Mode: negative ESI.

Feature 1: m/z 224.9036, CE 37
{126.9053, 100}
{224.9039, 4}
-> Reads as inorganic or metal-containing ion. Confidence 0.65. It comes off at 1220 s.

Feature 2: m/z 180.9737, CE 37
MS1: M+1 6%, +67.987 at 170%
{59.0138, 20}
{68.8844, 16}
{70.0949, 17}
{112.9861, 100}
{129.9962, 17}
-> Probably not a sample metabolite as such: salt cluster ion, C3HO4F3Na-. This scan alone may not settle the call. Confidence 0.95. It comes off at 1197 s.

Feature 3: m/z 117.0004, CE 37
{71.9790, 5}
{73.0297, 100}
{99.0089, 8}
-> No confident formula. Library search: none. The spectrum may be mixed. It comes off at 1212 s.

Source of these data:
Species: Mus musculus
Acquired on: Thermo Q Exactive Plus Orbitrap
Preparation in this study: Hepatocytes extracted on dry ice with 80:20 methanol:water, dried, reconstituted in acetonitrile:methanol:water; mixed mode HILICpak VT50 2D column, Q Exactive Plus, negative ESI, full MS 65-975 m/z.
Run details: material: primary hepatocytes; time: 60 min after glutamine; treatment: 5 mM glutamine resupply after glutamine-free medium; genotype: wild type; chromatography: Other; HILICpak VT50 2D column (150 mm x 2.0 mm, 5 µm particle size, Shodex, Japan)
Data set: GLS2KO vs WT mouse hepatocytes
